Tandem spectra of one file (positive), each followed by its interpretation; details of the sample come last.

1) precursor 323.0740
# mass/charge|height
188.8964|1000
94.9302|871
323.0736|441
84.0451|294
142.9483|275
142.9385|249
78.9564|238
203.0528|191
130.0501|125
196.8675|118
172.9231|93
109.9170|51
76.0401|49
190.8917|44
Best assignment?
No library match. Formula: undetermined. Low-mass fragments fit 130.0501 C5H8NO3+, 84.0451 C4H6NO+. Possible markers: 84.0451 (glutamate or glutamine fragment). Collision energy 27.5.

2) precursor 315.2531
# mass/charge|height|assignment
95.0861|1000|C7H11+
81.0706|814|C6H9+
67.0551|765|C5H7+
109.1016|454|C8H13+
279.2319|269|C18H31O2+ loss of 2 H2O
93.0706|168|C7H9+
107.0860|168|C8H11+
113.0965|163|C7H13O+
69.0707|158|C5H9+
123.1171|158|C9H15+ loss of C9H20O4
79.0548|137|C6H7+
55.0551|133|C4H7+
83.0862|117|C6H11+
135.0808|116|C9H11O+ loss of C9H24O3
What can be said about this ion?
C18H35O4+; most likely C18H34O4 as [M+H]+. No structure assigned. Collision energy 27.5.
Ranked candidates for C18H34O4 [M+H]+: 18-hydroxy-(9,10)-epoxy-octadecanoate, O=C(O)CCCCCCCC1OC1CCCCCCCCO 10%; something else 90%

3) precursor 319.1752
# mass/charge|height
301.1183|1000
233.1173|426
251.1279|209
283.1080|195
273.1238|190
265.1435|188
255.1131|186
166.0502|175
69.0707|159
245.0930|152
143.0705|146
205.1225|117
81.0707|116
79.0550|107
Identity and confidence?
Best ion formula, uncertain: C15H27O7+. Much of the strong signal is not assigned to this ion. Collision energy 27.5.

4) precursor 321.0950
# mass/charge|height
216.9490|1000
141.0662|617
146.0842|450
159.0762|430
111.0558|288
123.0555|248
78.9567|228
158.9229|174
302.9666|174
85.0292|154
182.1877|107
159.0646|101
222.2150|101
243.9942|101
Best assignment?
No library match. Formula: undetermined. Low-mass fragments fit 141.0662 C6H9N2O2+, 123.0555 C6H7N2O+, 111.0558 C5H7N2O+. Collision energy 27.5.

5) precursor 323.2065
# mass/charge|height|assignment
237.1487|1000|C14H21O3+ loss of C2H6N4
125.0963|465|C8H13O+ loss of C8H14N4O2
219.1379|349|C14H19O2+ loss of C2H8N4O
81.0705|323|C6H9+
79.0549|322|C6H7+
147.0442|310|C9H7O2+ loss of C7H20N4O
173.1327|302|C13H17+ loss of C3H10N4O3
69.0707|280|C5H9+
55.0551|255|C4H7+
67.0551|253|C5H7+
93.0704|244|C7H9+
91.0549|221|C7H7+
121.0651|220|C8H9O+
83.0862|213|C6H11+
Identity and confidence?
Best ion formula, uncertain: C16H27N4O3+. This spectrum alone may not be enough to confirm it. Collision energy 27.5.

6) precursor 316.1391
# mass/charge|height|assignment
154.0864|1000|C8H12NO2+ loss of C6H10O5
195.1017|312|C11H15O3+ loss of C3H7NO4
177.0910|209|C11H13O2+ loss of C3H9NO5
149.0962|171|C10H13O+ loss of C4H9NO6
270.1158|163|
299.0948|92|
121.1015|66|C9H13+ loss of C5H9NO7
93.0704|57|C7H9+
159.0919|51|
167.1068|51|C10H15O2+ loss of C4H7NO5
86.0972|38|
81.0707|36|
69.9474|32|
132.9957|32|
Identity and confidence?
Best ion formula, uncertain: C14H22NO7+. Collision energy 27.5.

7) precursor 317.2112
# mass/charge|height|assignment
317.2113|1000|C20H29O3+ precursor
109.1016|909|C8H13+
137.0962|777|C9H13O+ loss of C11H16O2
119.0859|568|C9H11+ loss of C11H18O3
67.0551|516|C5H7+
151.0755|470|C9H11O2+ loss of C11H18O
107.0860|384|C8H11+
81.0706|266|C6H9+
95.0498|239|C6H7O+
189.1275|216|C13H17O+ loss of C7H12O2
95.0861|206|C7H11+
123.0807|202|C8H11O+ loss of C12H18O2
207.1379|173|C13H19O2+ loss of C7H10O
93.0705|163|C7H9+
Identity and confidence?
C20H29O3+; most likely C20H28O3 as [M+H]+. No structure assigned. Collision energy 27.5.
Ranked candidates for C20H28O3 [M+H]+: hydroxyretinoate, CC(C=CC1=C(C)C(O)CCC1(C)C)=CC=CC(C)=CC(=O)O 18%; CC(C=CC1=C(C)C(=O)C(O)CC1(C)C)=CC=CC(C)=CCO 7%; CC(C=CC=C(C)C=CC(=O)C1(C)CC(O)CC1(C)C)=CC=O 5%; CC(C=CC=C(C)C=CC12OC1(C)CC(O)CC2(C)C)=CC=O (in silico) 3%; something else 67%

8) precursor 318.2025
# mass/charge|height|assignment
159.1130|1000|C7H15N2O2+ loss of C7H13NO3
86.0971|827|C5H12N+
72.0816|744|C4H10N+
187.1079|402|C8H15N2O3+ loss of C6H13NO2
173.1289|328|C8H17N2O2+ loss of C6H11NO3
60.0453|300|C2H6NO+
201.1235|288|C9H17N2O3+ loss of C5H11NO2
205.1186|212|C8H17N2O4+ loss of C6H11NO
114.0918|189|C6H12NO+
87.0560|174|C3H7N2O+
70.0660|109|C4H8N+
118.0864|101|C5H12NO2+
120.0811|81|C8H10N+ loss of C6H18N2O5
55.0552|70|C4H7+
Identity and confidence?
Tentatively Ser-Val-Leu, CC(C)CC(NC(=O)C(NC(=O)C(N)CO)C(C)C)C(=O)O or a related isomer (C14H27N3O5, [M+H]+). Collision energy 27.5.
Ranked candidates for C14H27N3O5 [M+H]+: Ser-Val-Ile, CCC(C)C(NC(=O)C(NC(=O)C(N)CO)C(C)C)C(=O)O 20%; Ser-Val-Leu, CC(C)CC(NC(=O)C(NC(=O)C(N)CO)C(C)C)C(=O)O 15%; Ser-Leu-Val, CC(C)CC(NC(=O)C(N)CO)C(=O)NC(C(=O)O)C(C)C 7%; something else 58%

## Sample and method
Study organism: Begonia cucullata
Instrument: Q Exactive
Study: Reference metabolome of Begonia cucullata, several tissues, redundant spectra removed
